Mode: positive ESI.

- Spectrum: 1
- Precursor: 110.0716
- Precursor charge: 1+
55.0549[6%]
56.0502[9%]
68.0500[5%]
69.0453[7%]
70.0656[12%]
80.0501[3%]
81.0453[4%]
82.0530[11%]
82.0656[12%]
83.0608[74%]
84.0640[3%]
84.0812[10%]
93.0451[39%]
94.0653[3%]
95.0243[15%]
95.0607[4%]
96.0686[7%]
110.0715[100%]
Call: Ion C5H8N3+, likely [M+H]+ of C5H7N3; structure open. Observed at 0.3 min.
Chance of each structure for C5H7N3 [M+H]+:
2-(1H-imidazol-5-yl)ethenamine, NC=Cc1cnc[nH]1, p=6%
3,4-diaminopyridine, N=c1cc[nH]cc1N, p=4%
none of these, p=90%
Assigned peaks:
55.0549: C4H7+ (loss of CHN3)
56.0502: C3H6N+ (loss of C2H2N2)
68.0500: C4H6N+ (loss of CH2N2)
69.0453: C3H5N2+ (loss of C2H3N)
70.0656: C4H8N+ (loss of CN2)
81.0453: C4H5N2+ (loss of CH3N)
83.0608: C4H7N2+ (loss of HCN)
93.0451: C5H5N2+ (loss of NH3)
110.0715: C5H8N3+ (precursor)

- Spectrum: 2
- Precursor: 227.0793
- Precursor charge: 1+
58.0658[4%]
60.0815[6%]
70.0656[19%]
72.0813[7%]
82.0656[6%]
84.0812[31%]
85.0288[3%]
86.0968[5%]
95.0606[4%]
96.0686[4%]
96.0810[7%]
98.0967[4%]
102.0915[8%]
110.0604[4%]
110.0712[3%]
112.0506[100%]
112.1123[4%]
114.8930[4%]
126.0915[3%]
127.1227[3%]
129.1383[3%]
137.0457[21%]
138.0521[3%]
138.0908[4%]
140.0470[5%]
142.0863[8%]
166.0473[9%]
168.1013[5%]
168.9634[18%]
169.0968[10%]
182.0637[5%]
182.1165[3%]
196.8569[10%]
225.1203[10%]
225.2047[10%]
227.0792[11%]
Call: Tentative composition C8H16KN2O3+. This ion alone may not settle the call. Observed at 0.3 min.

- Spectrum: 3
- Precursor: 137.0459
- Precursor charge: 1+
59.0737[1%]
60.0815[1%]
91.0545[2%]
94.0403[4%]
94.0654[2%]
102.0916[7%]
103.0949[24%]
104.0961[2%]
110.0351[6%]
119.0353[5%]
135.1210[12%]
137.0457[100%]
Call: Composition C5H5N4O+; not identified further. Observed at 0.3 min.

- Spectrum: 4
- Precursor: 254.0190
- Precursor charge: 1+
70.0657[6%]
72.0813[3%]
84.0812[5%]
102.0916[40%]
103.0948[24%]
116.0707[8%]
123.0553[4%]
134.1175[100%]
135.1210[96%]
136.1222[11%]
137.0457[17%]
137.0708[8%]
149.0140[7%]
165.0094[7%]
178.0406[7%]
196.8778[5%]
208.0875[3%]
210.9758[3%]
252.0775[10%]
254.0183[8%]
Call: No annotation. Observed at 0.3 min.

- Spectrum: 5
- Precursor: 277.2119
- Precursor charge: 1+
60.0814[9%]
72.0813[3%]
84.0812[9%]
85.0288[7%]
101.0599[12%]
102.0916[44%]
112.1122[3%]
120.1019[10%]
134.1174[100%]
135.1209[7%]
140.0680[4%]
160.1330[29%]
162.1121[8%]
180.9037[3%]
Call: Low-mass fragments fit 134.1174 C6H16NO2+, 120.1019 C5H14NO2+, 102.0916 C5H12NO+, 101.0599 C5H9O2+, 84.0812 C5H10N+, 60.0814 C3H10N+. Candidate ion formulas, none certain: C13H29N2O4+ 0.42. Observed at 0.3 min.

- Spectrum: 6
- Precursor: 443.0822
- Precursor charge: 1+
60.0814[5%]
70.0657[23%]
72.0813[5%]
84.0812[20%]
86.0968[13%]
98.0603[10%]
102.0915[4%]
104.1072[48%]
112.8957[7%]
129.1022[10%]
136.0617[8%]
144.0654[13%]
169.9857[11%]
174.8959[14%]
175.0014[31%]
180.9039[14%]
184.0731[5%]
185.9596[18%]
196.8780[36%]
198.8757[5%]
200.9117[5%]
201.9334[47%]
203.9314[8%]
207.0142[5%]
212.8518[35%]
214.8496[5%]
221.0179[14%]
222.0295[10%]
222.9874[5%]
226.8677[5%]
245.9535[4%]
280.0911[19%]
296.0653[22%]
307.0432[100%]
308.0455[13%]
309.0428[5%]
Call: Likely inorganic or metal-containing ion. This scan alone may not settle the call. Observed at 0.3 min.

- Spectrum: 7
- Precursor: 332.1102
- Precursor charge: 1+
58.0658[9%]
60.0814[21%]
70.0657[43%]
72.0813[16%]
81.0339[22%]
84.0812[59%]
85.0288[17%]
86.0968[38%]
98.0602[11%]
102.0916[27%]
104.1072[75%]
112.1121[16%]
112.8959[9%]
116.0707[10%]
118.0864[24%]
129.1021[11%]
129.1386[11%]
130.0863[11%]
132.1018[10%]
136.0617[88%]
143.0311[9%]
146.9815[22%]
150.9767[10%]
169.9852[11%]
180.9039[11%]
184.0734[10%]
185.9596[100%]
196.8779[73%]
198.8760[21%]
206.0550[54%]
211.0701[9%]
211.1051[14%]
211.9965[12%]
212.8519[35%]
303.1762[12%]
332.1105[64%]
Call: Low-mass fragments fit 130.0863 C6H12NO2+, 129.1386 C7H17N2+, 118.0864 C5H12NO2+, 116.0707 C5H10NO2+, 112.1121 C7H14N+, 104.1072 C5H14NO+, 102.0916 C5H12NO+, 98.0602 C5H8NO+, 86.0968 C5H12N+, 85.0288 C4H5O2+, 84.0812 C5H10N+, 81.0339 C5H5O+, 72.0813 C4H10N+, 70.0657 C4H8N+, 60.0814 C3H10N+, 58.0658 C3H8N+. Often a marker: 104.1072 (choline), 85.0288 (the acylcarnitine marker), 84.0812 (lysine or pipecolate immonium); isomers are possible. Observed at 0.4 min.

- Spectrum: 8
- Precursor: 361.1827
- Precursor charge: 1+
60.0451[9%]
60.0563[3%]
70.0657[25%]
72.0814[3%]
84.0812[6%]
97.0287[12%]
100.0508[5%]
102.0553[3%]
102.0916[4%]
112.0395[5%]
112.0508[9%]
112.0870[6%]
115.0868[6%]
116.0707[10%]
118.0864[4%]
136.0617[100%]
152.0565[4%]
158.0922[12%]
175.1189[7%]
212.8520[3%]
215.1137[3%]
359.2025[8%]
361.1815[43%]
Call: Ion C13H25N6O6+, likely [M+H]+ of C13H24N6O6; structure open. This scan alone may not settle the call. Observed at 0.4 min.
Assigned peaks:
60.0451: C2H6NO+
70.0657: C4H8N+
84.0812: C5H10N+
97.0287: C5H5O2+
100.0508: C3H6N3O+
112.0395: C5H6NO2+
112.0508: C4H6N3O+
112.0870: C5H10N3+
115.0868: C5H11N2O+
116.0707: C5H10NO2+
158.0922: C6H12N3O2+
175.1189: C6H15N4O2+
361.1815: C13H25N6O6+ (precursor)

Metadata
Species: Mus musculus
MS platform: Q Exactive Plus
Strain: C3H/HeJ
Material: liver
Time: 17 days after infection
Treatment: infected, vehicle (water)
Method: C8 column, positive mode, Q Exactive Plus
Health: acute Chagas disease
Project: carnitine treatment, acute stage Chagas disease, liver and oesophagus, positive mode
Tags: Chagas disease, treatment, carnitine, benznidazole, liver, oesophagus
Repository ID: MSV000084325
